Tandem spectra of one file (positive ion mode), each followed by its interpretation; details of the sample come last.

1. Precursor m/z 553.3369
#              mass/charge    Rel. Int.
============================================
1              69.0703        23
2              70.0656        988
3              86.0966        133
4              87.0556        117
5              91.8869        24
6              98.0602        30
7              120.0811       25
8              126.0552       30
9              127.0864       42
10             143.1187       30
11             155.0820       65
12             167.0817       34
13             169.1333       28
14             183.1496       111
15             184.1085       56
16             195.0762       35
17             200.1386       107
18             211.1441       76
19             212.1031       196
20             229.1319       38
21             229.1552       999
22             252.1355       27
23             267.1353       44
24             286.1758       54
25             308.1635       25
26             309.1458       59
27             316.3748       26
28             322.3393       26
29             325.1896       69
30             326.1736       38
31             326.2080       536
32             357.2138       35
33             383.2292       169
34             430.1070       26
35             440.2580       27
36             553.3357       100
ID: C26H45N6O7+; most likely C26H44N6O7 as [M+H]+. No structure assigned. Eluted at 266 s.
Fragment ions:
  553.3357 = C26H45N6O7+ (precursor)
  383.2292 = C18H31N4O5+
  326.2080 = C16H28N3O4+
  309.1458 = C15H21N2O5+
  286.1758 = C13H24N3O4+
  229.1552 = C11H21N2O3+
  212.1031 = C9H14N3O3+
  211.1441 = C11H19N2O2+
  184.1085 = C8H14N3O2+
  183.1496 = C10H19N2O+
  155.0820 = C7H11N2O2+
  127.0864 = C6H11N2O+
  87.0556 = C3H7N2O+
  86.0966 = C5H12N+
  70.0656 = C4H8N+

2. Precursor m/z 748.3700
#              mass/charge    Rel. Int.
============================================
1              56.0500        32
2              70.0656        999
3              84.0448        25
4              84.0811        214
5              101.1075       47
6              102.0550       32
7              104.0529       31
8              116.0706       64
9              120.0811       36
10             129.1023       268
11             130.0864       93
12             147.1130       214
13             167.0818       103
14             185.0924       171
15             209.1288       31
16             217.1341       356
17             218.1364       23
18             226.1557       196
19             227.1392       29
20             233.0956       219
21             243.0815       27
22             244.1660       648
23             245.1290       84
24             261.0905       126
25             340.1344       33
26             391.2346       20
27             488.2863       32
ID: [M+H]+ of C35H53N7O9S; probably CSCCC(NC(=O)C(N)CCC(=O)O)C(=O)N1CCCC1C(=O)NC(Cc1ccccc1)C(=O)N1CCCC1C(=O)NC(CCCCN)C(=O)O or a near isomer. Eluted at 239 s.
Fragment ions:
  245.1290 = C14H17N2O2+
  244.1660 = C11H22N3O3+
  226.1557 = C11H20N3O2+
  217.1341 = C13H17N2O+
  185.0924 = C8H13N2O3+
  167.0818 = C8H11N2O2+
  147.1130 = C6H15N2O2+
  130.0864 = C6H12NO2+
  129.1023 = C6H13N2O+
  116.0706 = C5H10NO2+
  101.1075 = C5H13N2+
  84.0811 = C5H10N+
  70.0656 = C4H8N+
Structure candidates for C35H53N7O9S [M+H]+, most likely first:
  0.78 CSCCC(NC(=O)C(N)CCC(=O)O)C(=O)N1CCCC1C(=O)NC(Cc1ccccc1)C(=O)N1CCCC1C(=O)NC(CCCCN)C(=O)O
  0.22 other

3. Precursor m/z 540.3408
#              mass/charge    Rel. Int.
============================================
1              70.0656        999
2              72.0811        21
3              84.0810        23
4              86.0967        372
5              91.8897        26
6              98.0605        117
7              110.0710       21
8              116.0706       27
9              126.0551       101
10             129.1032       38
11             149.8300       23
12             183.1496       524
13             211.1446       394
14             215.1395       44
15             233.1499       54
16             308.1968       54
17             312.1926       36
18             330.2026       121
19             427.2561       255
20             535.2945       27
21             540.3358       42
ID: Tentatively CCC(C)C(N)C(=O)N1CCCC1C(=O)N1CCCC1C(=O)NC(CC(C)C)C(=O)NC(C(=O)O)C(C)O or a related isomer (C26H45N5O7, [M+H]+). Eluted at 259 s.
Fragment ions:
  540.3358 = C26H46N5O7+ (precursor)
  427.2561 = C20H35N4O6+
  330.2026 = C15H28N3O5+
  308.1968 = C16H26N3O3+
  233.1499 = C10H21N2O4+
  215.1395 = C10H19N2O3+
  211.1446 = C11H19N2O2+
  183.1496 = C10H19N2O+
  126.0551 = C6H8NO2+
  98.0605 = C5H8NO+
  86.0967 = C5H12N+
  70.0656 = C4H8N+
Structure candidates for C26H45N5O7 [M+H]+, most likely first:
  0.28 CCC(C)C(N)C(=O)N1CCCC1C(=O)N1CCCC1C(=O)NC(CC(C)C)C(=O)NC(C(=O)O)C(C)O
  0.03 CCC(C)C(N)C(=O)N1CCCC1C(=O)N1CCCC1C(=O)NC(C(=O)NC(C(=O)O)C(C)O)C(C)CC (in silico)
  0.03 CC(C)CC(N)C(=O)N1CCCC1C(=O)N1CCCC1C(=O)NC(CC(C)C)C(=O)NC(C(=O)O)C(C)O (in silico)
  0.66 other

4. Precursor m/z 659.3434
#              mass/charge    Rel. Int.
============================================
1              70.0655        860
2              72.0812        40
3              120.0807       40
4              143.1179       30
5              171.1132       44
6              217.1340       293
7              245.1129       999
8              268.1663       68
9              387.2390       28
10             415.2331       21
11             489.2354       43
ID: Tentatively CC(NC(=O)C(N)C(C)C)C(=O)N1CCCC1C(=O)NC(Cc1ccccc1)C(=O)N1CCCC1C(=O)NC(CCC(=O)O)C(=O)O or a related isomer (C32H46N6O9, [M+H]+). Eluted at 270 s.
Fragment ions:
  489.2354 = C24H33N4O7+
  268.1663 = C13H22N3O3+
  245.1129 = C10H17N2O5+
  217.1340 = C13H17N2O+
  171.1132 = C8H15N2O2+
  70.0655 = C4H8N+
Structure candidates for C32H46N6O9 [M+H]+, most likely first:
  0.65 CC(NC(=O)C(N)C(C)C)C(=O)N1CCCC1C(=O)NC(Cc1ccccc1)C(=O)N1CCCC1C(=O)NC(CCC(=O)O)C(=O)O
  0.35 other

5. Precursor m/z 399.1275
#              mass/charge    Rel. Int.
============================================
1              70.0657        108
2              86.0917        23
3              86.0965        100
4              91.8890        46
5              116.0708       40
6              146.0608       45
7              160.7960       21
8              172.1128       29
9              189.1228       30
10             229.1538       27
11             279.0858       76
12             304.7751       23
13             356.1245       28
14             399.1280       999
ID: Tentatively Riboflavin, Cc1cc2nc3c(=O)[nH]c(=O)nc-3n(CC(O)C(O)C(O)CO)c2cc1C (C17H20N4O6, [M+Na]+). A better scan would help confirm this. Eluted at 268 s.
Fragment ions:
  399.1280 = C17H20N4NaO6+ (precursor)
  172.1128 = C12H14N+
  146.0608 = C9H8NO+
  116.0708 = C5H10NO2+
  86.0965 = C5H12N+
  70.0657 = C4H8N+
Structure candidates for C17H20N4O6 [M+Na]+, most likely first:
  0.68 Riboflavin, Cc1cc2nc3c(=O)[nH]c(=O)nc-3n(CC(O)C(O)C(O)CO)c2cc1C
  0.32 other

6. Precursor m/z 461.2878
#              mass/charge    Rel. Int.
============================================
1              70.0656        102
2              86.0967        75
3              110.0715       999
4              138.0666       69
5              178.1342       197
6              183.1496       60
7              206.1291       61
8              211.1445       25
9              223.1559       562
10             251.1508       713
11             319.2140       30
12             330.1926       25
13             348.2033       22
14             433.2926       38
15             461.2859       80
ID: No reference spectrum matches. Candidate ion formulas, none certain: C23H37N6O4+ (score 0.28, explains 94%). Low-mass fragments fit 138.0666 C6H8N3O+, 110.0715 C5H8N3+, 86.0967 C5H12N+, 70.0656 C4H8N+. Eluted at 254 s.

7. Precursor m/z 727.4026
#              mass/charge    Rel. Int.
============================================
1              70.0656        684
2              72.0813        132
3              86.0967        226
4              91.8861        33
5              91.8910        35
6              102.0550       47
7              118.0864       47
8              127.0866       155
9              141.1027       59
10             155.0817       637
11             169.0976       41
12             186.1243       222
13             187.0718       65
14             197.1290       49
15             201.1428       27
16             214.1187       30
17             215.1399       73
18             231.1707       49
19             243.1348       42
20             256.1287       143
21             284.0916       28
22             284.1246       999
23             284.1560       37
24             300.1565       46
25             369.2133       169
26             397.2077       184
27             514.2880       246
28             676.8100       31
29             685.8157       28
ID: Best ion formula, uncertain: C32H55N8O11+. Eluted at 270 s.
Fragment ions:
  514.2880 = C23H40N5O8+
  284.1246 = C12H18N3O5+
  231.1707 = C11H23N2O3+
  215.1399 = C10H19N2O3+
  197.1290 = C10H17N2O2+
  187.0718 = C7H11N2O4+
  186.1243 = C8H16N3O2+
  169.0976 = C8H13N2O2+
  155.0817 = C7H11N2O2+
  141.1027 = C7H13N2O+
  127.0866 = C6H11N2O+
  118.0864 = C5H12NO2+
  102.0550 = C4H8NO2+
  86.0967 = C5H12N+
  72.0813 = C4H10N+
  70.0656 = C4H8N+

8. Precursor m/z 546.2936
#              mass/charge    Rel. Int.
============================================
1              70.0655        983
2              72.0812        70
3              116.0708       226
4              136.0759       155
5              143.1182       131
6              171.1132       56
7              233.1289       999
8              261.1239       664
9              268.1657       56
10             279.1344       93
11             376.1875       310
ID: Tentatively CC(N)C(=O)NC(C(=O)N1CCCC1C(=O)NC(Cc1ccc(O)cc1)C(=O)N1CCCC1C(=O)O)C(C)C or a related isomer (C27H39N5O7, [M+H]+). Likely class: Polypeptides. Eluted at 243 s.
Fragment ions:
  376.1875 = C19H26N3O5+
  279.1344 = C14H19N2O4+
  268.1657 = C13H22N3O3+
  261.1239 = C14H17N2O3+
  233.1289 = C13H17N2O2+
  171.1132 = C8H15N2O2+
  143.1182 = C7H15N2O+
  136.0759 = C8H10NO+
  116.0708 = C5H10NO2+
  72.0812 = C4H10N+
  70.0655 = C4H8N+
Structure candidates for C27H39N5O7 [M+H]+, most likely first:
  0.58 CC(N)C(=O)NC(C(=O)N1CCCC1C(=O)NC(Cc1ccc(O)cc1)C(=O)N1CCCC1C(=O)O)C(C)C
  0.42 other

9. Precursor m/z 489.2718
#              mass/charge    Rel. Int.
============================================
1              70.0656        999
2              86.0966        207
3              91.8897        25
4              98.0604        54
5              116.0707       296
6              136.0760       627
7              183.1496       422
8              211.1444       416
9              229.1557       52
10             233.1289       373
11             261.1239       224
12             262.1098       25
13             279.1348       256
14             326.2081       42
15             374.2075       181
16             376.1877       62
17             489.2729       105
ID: Tentatively CC(C)CC(N)C(=O)N1CCCC1C(=O)NC(Cc1ccc(O)cc1)C(=O)N1CCCC1C(=O)O or a related isomer (C25H36N4O6, [M+H]+). Eluted at 263 s.
Fragment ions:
  489.2729 = C25H37N4O6+ (precursor)
  376.1877 = C19H26N3O5+
  374.2075 = C20H28N3O4+
  326.2081 = C16H28N3O4+
  279.1348 = C14H19N2O4+
  261.1239 = C14H17N2O3+
  233.1289 = C13H17N2O2+
  229.1557 = C11H21N2O3+
  211.1444 = C11H19N2O2+
  183.1496 = C10H19N2O+
  136.0760 = C8H10NO+
  116.0707 = C5H10NO2+
  98.0604 = C5H8NO+
  86.0966 = C5H12N+
  70.0656 = C4H8N+
Structure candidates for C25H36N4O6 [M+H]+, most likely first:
  0.67 CC(C)CC(N)C(=O)N1CCCC1C(=O)NC(Cc1ccc(O)cc1)C(=O)N1CCCC1C(=O)O
  0.04 CCC(C)C(N)C(=O)N1CCCC1C(=O)NC(Cc1ccc(O)cc1)C(=O)N1CCCC1C(=O)O (in silico)
  0.29 other

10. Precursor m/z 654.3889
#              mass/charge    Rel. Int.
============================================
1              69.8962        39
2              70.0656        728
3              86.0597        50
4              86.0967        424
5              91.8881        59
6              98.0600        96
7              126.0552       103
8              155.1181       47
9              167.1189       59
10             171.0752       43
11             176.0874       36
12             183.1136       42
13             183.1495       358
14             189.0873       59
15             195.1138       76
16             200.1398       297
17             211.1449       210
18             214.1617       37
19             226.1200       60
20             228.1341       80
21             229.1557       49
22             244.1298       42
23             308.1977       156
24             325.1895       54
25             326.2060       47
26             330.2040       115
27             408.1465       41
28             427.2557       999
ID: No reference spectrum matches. Formula: undetermined. Low-mass fragments fit 126.0552 C6H8NO2+, 98.0600 C5H8NO+, 86.0967 C5H12N+, 70.0656 C4H8N+. Eluted at 265 s.

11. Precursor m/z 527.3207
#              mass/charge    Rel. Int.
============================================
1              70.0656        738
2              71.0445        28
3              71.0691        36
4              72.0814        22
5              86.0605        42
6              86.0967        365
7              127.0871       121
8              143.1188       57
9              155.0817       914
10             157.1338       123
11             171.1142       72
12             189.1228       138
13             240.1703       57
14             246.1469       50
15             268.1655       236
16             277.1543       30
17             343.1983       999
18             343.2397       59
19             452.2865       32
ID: C24H43N6O7+; most likely C24H42N6O7 as [M+H]+. No structure assigned. Eluted at 265 s.
Fragment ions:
  343.1983 = C15H27N4O5+
  268.1655 = C13H22N3O3+
  240.1703 = C12H22N3O2+
  189.1228 = C8H17N2O3+
  157.1338 = C8H17N2O+
  155.0817 = C7H11N2O2+
  143.1188 = C7H15N2O+
  127.0871 = C6H11N2O+
  86.0967 = C5H12N+
  86.0605 = C4H8NO+
  70.0656 = C4H8N+

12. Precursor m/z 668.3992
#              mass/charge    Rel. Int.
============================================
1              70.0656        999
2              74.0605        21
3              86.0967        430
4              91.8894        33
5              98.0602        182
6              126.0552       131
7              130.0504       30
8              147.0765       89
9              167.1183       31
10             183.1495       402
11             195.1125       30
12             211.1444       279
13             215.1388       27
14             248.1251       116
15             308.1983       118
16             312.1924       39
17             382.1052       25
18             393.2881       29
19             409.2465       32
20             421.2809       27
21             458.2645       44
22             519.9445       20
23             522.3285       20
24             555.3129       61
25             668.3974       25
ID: Tentatively CCC(C)C(N)C(=O)N1CCCC1C(=O)N1CCCC1C(=O)NC(CC(C)C)C(=O)NC(C(=O)NC(CCC(N)=O)C(=O)O)C(C)O or a related isomer (C31H53N7O9, [M+H]+). Likely class: Polypeptides. Eluted at 265 s.
Fragment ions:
  668.3974 = C31H54N7O9+ (precursor)
  308.1983 = C16H26N3O3+
  211.1444 = C11H19N2O2+
  183.1495 = C10H19N2O+
  147.0765 = C5H11N2O3+
  126.0552 = C6H8NO2+
  98.0602 = C5H8NO+
  86.0967 = C5H12N+
  70.0656 = C4H8N+
Structure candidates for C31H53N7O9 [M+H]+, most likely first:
  0.20 CCC(C)C(N)C(=O)N1CCCC1C(=O)N1CCCC1C(=O)NC(CC(C)C)C(=O)NC(C(=O)NC(CCC(N)=O)C(=O)O)C(C)O
  0.80 other

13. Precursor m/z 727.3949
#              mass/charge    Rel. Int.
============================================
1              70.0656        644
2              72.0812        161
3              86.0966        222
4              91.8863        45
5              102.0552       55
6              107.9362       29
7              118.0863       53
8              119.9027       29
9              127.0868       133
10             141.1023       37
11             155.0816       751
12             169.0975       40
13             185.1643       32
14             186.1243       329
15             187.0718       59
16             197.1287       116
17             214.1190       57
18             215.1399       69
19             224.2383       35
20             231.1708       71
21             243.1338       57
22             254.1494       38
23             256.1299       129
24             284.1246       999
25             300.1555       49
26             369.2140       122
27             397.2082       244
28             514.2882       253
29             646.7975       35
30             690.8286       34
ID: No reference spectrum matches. Formula: undetermined. Low-mass fragments fit 155.0816 C7H11N2O2+, 127.0868 C6H11N2O+, 118.0863 C5H12NO2+, 102.0552 C4H8NO2+, 86.0966 C5H12N+, 72.0812 C4H10N+, 70.0656 C4H8N+. Eluted at 269 s.

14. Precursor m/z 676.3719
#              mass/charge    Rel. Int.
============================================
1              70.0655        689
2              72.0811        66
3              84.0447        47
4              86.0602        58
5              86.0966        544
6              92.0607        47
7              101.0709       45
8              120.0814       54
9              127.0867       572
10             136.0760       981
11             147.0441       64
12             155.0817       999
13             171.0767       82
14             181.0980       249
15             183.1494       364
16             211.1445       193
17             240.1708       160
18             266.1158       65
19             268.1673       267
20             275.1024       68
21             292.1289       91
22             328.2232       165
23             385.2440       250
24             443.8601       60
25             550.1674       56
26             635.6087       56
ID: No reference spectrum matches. Candidate ion formulas, none certain: C37H50N5O7+ (score 0.08, explains 92%). Low-mass fragments fit 171.0767 C7H11N2O3+, 155.0817 C7H11N2O2+, 136.0760 C8H10NO+, 127.0867 C6H11N2O+, 120.0814 C8H10N+, 86.0966 C5H12N+, 86.0602 C4H8NO+, 72.0811 C4H10N+, 70.0655 C4H8N+. Eluted at 270 s.

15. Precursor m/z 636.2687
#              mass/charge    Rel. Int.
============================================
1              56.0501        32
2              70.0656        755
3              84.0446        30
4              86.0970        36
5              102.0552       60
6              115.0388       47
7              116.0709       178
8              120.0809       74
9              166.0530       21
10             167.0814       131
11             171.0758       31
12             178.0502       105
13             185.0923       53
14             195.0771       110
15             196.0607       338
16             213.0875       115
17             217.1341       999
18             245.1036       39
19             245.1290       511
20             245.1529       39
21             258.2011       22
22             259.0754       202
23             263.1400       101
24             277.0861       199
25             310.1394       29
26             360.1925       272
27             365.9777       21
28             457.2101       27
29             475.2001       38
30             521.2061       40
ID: C29H42N5O9S+; most likely C29H41N5O9S as [M+H]+. No structure assigned. Likely class: Polypeptides. Eluted at 259 s.
Fragment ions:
  263.1400 = C14H19N2O3+
  245.1290 = C14H17N2O2+
  217.1341 = C13H17N2O+
  213.0875 = C9H13N2O4+
  196.0607 = C9H10NO4+
  195.0771 = C9H11N2O3+
  185.0923 = C8H13N2O3+
  178.0502 = C9H8NO3+
  167.0814 = C8H11N2O2+
  120.0809 = C8H10N+
  116.0709 = C5H10NO2+
  115.0388 = C5H7O3+
  102.0552 = C4H8NO2+
  70.0656 = C4H8N+
Structure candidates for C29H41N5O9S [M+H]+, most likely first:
  0.15 CS(=O)CCC(NC(=O)C(N)CCC(=O)O)C(=O)N1CCCC1C(=O)NC(Cc1ccccc1)C(=O)N1CCCC1C(=O)O (in silico)
  0.85 other

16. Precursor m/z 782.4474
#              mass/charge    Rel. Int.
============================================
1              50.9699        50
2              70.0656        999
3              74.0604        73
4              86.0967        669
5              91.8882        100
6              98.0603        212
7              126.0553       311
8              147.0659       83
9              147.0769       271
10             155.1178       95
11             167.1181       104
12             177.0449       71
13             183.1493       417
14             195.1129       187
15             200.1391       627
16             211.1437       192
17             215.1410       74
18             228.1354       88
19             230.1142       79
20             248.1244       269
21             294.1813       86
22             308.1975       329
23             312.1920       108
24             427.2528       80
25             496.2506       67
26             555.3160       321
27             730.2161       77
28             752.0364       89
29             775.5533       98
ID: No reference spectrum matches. Formula: undetermined. Low-mass fragments fit 167.1181 C9H15N2O+, 155.1178 C8H15N2O+, 147.0769 C5H11N2O3+, 147.0659 C6H11O4+, 126.0553 C6H8NO2+, 98.0603 C5H8NO+, 86.0967 C5H12N+, 74.0604 C3H8NO+, 70.0656 C4H8N+. Eluted at 262 s.

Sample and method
Organism: Alistipes finegoldii
Mass spectrometer: Q Exactive
Medium: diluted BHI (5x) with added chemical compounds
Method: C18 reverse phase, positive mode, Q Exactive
Time: 48 h
Extract: methanol-water (1:1)
Setting: anaerobic culture
Project: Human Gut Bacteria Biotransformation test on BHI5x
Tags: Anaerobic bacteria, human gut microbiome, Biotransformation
